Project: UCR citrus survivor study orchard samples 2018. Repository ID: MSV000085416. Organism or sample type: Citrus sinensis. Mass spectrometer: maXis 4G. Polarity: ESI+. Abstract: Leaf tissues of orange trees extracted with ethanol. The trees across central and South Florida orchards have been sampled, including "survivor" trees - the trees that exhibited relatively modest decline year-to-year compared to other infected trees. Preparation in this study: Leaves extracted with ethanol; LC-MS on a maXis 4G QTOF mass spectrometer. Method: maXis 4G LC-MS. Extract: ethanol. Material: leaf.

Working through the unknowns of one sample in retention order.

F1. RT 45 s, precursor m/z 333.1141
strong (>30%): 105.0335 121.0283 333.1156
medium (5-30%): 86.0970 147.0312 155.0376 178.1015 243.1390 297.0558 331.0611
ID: Low-mass fragments fit 86.0970 C5H12N+.

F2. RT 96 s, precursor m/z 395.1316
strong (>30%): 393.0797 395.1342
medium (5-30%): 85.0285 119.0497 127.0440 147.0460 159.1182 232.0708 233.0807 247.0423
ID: Low-mass fragments fit 85.0285 C4H5O2+.

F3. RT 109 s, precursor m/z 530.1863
strong (>30%): 222.0771 [C11H12NO4+]
medium (5-30%): 207.0569 223.0797 384.1309
weak (<5%): 208.0517 259.0935 369.1168 385.1329
ID: C23H32NO13+; most likely C23H31NO13 as [M+H]+. No structure assigned.

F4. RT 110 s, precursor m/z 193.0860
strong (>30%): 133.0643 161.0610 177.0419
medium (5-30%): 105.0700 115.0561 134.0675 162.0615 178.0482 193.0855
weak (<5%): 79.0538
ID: Tentative composition C11H13O3+. This spectrum alone may not be enough to confirm it.

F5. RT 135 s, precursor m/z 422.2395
strong (>30%): 167.0691 176.0710 [C10H10NO2+] 207.1374 [C13H19O2+] 225.1486 [C13H21O3+] 243.1589 [C13H23O4+]
medium (5-30%): 177.0746 179.1425 [C12H19O+] 203.0692 226.1524 261.1249
ID: Tentative composition C19H36NO9+.

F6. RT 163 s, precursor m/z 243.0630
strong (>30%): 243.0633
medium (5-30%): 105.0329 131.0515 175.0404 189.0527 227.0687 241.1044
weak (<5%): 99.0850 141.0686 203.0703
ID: Tentative composition C12H12NaO4+.

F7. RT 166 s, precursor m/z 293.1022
strong (>30%): 221.0444 [C11H9O5+ loss of C4H8O] 293.1028 [precursor]
medium (5-30%): 178.0256 [C9H6O4+•] 189.0542 [C11H9O3+] 191.0354 203.0337 [C11H7O4+ loss of C4H10O2] 217.0492 [C12H9O4+ loss of C3H8O2] 222.0492 275.0951
weak (<5%): 219.0275
ID: Tentative composition C15H17O6+. This ion alone may not settle the call.

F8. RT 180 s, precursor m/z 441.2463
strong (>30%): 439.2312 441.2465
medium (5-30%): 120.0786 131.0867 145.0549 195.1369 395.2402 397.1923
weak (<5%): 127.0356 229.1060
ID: Precursor loses CH2O2 to 395.2402.
